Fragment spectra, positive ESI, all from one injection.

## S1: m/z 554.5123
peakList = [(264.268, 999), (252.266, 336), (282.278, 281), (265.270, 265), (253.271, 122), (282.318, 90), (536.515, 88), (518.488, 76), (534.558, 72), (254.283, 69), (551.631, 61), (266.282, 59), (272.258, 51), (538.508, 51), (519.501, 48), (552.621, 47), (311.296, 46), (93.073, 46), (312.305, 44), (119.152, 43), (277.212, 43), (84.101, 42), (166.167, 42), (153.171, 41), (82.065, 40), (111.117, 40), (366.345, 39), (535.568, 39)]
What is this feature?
Tentatively the lipid Cer 34:1;O3 (C34H67NO4, [M+H]+). A better scan would help confirm this. Eluted at 12.1 min.
Fragment ions: 82.065: C5H8N+; 111.117: C8H15+; 254.283: C17H36N+; 264.268: C18H34N+; 272.258: C16H34NO2+; 282.278: C18H36NO+

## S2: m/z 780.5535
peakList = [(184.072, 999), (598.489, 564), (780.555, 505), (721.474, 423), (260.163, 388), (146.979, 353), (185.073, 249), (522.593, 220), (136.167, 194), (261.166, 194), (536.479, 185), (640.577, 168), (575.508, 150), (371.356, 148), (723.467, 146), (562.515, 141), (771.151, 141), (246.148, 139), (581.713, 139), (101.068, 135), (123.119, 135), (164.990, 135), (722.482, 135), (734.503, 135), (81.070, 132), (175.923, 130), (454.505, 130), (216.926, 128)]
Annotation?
C44H79NO8P+; most likely C44H78NO8P as [M+H]+. No structure assigned. Eluted at 12.0 min.

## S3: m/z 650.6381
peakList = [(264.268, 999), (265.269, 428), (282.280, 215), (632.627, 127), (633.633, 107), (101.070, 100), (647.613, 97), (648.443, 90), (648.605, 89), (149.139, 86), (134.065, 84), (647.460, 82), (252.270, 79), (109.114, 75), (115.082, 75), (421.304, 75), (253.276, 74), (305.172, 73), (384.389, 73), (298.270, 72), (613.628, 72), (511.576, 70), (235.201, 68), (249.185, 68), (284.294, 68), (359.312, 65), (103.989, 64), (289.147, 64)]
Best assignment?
Neutral losses: H2O to 632.627. Fragments with one fitting formula: 149.139 C5H17N4O+, 101.070 C4H9N2O+. Eluted at 11.3 min.

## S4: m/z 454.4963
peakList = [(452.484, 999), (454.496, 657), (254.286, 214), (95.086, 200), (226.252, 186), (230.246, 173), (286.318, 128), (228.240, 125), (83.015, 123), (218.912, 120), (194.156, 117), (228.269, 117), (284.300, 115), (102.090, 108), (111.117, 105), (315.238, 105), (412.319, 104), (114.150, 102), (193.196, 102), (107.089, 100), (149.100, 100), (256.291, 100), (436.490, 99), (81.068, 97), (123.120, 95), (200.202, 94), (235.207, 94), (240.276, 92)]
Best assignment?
Tentative composition C30H64NO+. A better scan would help confirm this. Eluted at 12.1 min.

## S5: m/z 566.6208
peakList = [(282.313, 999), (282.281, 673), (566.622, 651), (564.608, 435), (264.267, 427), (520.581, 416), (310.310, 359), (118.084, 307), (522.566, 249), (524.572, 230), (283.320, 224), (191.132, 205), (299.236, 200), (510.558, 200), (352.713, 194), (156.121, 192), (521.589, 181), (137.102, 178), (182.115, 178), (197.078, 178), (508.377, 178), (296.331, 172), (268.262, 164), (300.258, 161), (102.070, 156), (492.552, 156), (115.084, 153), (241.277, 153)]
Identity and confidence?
Tentative composition C38H80NO+. A better scan would help confirm this. Eluted at 11.5 min.

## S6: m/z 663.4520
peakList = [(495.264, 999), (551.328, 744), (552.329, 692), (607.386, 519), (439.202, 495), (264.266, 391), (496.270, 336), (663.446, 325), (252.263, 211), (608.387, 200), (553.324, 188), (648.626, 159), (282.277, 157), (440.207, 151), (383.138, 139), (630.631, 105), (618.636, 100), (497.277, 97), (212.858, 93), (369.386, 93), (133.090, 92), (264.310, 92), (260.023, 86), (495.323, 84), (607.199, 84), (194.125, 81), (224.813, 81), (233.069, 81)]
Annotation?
[M+H]+ of C42H63O4P; best candidate, uncertain: Tris(2,4-di-tert-butylphenyl)phosphate, CC(C)(C)c1ccc(OP(=O)(Oc2ccc(C(C)(C)C)cc2C(C)(C)C)Oc2ccc(C(C)(C)C)cc2C(C)(C)C)c(C(C)(C)C)c1. A better scan would help confirm this. Eluted at 10.6 min.
Fragment ions: 383.138: C22H24O4P+; 439.202: C26H32O4P+; 495.264: C30H40O4P+; 551.328: C34H48O4P+; 607.386: C38H56O4P+ loss of C4H8; 663.446: precursor
Structure candidates for C42H63O4P [M+H]+, most likely first: Tris(2,4-di-tert-butylphenyl)phosphate, CC(C)(C)c1ccc(OP(=O)(Oc2ccc(C(C)(C)C)cc2C(C)(C)C)Oc2ccc(C(C)(C)C)cc2C(C)(C)C)c(C(C)(C)C)c1 57%; tris(2,6-ditert-butylphenyl) phosphate, CC(C)(C)c1cccc(C(C)(C)C)c1OP(=O)(Oc1c(C(C)(C)C)cccc1C(C)(C)C)Oc1c(C(C)(C)C)cccc1C(C)(C)C 4%; CC(C)(C)c1cc(OP(=O)(Oc2ccc(C(C)(C)C)cc2C(C)(C)C)Oc2ccc(C(C)(C)C)cc2C(C)(C)C)cc(C(C)(C)C)c1 4%; tris(2,5-ditert-butylphenyl) phosphate, CC(C)(C)c1ccc(C(C)(C)C)c(OP(=O)(Oc2cc(C(C)(C)C)ccc2C(C)(C)C)Oc2cc(C(C)(C)C)ccc2C(C)(C)C)c1 4%; not listed 31%

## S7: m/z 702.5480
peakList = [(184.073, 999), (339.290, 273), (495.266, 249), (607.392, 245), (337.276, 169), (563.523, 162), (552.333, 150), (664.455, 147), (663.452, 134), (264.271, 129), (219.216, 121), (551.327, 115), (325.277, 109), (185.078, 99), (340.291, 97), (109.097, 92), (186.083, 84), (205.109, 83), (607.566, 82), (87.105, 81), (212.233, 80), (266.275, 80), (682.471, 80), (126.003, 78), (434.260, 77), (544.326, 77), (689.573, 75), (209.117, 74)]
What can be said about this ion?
Tentative composition C39H77NO7P+. Eluted at 10.9 min.
Fragment ions: 209.117: C12H17O3+; 325.277: C23H35N+•; 337.276: C24H35N+•; 339.290: C21H39O3+; 607.566: C39H75O4+ loss of H2NO3P

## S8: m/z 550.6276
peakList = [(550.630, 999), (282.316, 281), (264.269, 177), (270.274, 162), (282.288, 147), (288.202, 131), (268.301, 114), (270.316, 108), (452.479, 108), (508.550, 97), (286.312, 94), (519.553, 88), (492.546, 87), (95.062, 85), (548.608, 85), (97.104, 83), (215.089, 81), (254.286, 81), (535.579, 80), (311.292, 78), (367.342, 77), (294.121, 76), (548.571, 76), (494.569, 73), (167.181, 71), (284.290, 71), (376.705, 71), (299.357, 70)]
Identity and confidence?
Tentative composition C38H80N+. Eluted at 11.9 min.

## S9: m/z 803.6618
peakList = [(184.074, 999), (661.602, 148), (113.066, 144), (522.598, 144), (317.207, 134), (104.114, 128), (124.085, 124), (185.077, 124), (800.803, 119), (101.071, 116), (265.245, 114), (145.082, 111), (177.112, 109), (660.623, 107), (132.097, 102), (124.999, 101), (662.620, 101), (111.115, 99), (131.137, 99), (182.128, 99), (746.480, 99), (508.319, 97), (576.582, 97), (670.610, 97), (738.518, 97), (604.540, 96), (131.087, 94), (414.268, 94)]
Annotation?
Tentative composition C45H92N2O7P+. Eluted at 11.4 min.
Fragment ions: 101.071: C4H9N2O+; 522.598: C36H76N+; 604.540: C35H75NO4P+; 662.620: C39H85NO4P+; 670.610: C44H80NO3+

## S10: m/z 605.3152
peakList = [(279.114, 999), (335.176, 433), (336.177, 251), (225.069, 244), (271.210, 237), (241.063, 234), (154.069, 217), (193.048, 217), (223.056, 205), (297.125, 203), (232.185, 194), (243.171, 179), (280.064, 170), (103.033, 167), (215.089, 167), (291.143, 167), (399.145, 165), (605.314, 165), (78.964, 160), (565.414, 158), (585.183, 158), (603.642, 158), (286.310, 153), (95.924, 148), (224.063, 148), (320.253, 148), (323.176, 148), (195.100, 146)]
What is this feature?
Tentatively Bis (2,4-di-tert-butylphenyl) pentaerythritol diphosphite, CC(C)(C)c1ccc(OP2OCC3(CO2)COP(Oc2ccc(C(C)(C)C)cc2C(C)(C)C)OC3)c(C(C)(C)C)c1 or a related isomer (C33H50O6P2, [M+H]+). Eluted at 11.4 min.

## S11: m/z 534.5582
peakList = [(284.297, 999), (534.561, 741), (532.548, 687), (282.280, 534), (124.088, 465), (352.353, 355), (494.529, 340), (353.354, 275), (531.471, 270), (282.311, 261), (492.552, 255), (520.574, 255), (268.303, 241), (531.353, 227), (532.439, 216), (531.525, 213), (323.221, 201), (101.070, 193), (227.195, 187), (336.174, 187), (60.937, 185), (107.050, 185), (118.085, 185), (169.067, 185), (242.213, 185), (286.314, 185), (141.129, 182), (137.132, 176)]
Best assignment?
Tentative composition C36H72NO+. A better scan would help confirm this. Eluted at 11.3 min.

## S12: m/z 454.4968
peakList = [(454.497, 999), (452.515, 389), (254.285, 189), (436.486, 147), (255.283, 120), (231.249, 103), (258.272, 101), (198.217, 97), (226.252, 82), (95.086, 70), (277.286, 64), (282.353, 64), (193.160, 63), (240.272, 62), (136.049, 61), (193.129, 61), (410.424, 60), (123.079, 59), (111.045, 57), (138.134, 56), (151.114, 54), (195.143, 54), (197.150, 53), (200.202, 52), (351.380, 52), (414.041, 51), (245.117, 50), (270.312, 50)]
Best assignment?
Composition C30H64NO+; not identified further. A better scan would help confirm this. Eluted at 11.3 min.

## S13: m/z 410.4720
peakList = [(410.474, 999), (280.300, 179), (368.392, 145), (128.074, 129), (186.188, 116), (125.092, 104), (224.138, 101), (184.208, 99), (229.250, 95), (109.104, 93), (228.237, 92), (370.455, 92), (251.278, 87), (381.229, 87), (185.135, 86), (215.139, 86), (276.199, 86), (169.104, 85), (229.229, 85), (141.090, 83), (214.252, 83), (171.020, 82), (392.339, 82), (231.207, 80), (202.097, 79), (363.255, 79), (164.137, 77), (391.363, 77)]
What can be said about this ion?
Tentative composition C28H60N+. Eluted at 12.0 min.

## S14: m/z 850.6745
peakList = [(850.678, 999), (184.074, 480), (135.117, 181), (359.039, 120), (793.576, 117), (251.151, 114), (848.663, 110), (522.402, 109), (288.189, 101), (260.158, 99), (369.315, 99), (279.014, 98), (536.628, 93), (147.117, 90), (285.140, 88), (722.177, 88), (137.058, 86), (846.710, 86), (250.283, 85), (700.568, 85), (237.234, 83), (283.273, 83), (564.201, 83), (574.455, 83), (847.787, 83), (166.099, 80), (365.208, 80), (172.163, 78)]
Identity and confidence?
Fragments with one fitting formula: 147.117 C11H15+, 135.117 C10H15+. Eluted at 12.0 min.

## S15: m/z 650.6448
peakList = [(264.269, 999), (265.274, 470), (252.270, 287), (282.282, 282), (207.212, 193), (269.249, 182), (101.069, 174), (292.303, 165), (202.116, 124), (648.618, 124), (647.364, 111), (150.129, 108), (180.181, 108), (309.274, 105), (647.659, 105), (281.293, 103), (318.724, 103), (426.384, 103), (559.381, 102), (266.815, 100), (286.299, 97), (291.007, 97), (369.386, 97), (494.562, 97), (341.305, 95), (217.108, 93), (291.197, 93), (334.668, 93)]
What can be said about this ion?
Composition C42H84NO3+; not identified further. A better scan would help confirm this. Eluted at 11.4 min.

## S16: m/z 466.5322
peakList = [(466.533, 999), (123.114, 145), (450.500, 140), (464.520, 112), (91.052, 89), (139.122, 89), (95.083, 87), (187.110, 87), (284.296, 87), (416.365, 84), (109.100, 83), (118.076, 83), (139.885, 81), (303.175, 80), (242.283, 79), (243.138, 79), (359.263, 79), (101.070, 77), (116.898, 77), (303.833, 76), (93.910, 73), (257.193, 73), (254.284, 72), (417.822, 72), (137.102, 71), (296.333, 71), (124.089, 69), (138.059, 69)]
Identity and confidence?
Tentative composition C32H68N+. A better scan would help confirm this. Eluted at 11.1 min.

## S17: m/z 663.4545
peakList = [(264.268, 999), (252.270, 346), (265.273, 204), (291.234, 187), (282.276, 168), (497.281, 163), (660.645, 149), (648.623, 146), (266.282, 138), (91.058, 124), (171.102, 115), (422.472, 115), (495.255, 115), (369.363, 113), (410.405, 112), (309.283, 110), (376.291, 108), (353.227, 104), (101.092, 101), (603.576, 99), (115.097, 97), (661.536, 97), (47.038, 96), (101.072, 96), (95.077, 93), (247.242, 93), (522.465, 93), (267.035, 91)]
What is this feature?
Tentative composition C42H64O4P+. A better scan would help confirm this. Some main peaks are unassigned, so the spectrum may be mixed. Eluted at 11.3 min.

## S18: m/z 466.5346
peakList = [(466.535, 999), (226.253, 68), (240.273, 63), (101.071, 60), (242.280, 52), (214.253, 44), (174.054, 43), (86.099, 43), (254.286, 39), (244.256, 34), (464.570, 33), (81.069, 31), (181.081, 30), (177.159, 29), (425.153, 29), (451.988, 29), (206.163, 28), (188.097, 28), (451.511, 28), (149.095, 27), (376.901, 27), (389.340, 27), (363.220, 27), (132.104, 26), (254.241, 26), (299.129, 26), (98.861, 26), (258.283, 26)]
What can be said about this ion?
Tentative composition C32H68N+. Eluted at 11.5 min.

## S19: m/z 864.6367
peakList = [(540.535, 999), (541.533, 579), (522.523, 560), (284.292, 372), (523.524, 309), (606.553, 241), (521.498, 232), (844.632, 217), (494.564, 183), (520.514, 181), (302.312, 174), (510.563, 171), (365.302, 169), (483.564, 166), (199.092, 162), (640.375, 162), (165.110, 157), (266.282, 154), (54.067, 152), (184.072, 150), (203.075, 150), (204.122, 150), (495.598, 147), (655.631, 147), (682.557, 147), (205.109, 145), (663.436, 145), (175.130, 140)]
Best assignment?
Tentative composition C46H90NO13+. Eluted at 11.0 min.

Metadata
Species named by the depositors: Pseudomonas aeruginosa group
Mass spectrometer: maXis
Study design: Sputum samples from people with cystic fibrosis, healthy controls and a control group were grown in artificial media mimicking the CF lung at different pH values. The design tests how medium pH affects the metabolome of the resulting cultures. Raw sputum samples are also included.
Sample: health: cystic fibrosis; material: sputum culture in artificial CF medium; setting: pH 5.5
Data set: WinCF pH Experiments
Accession: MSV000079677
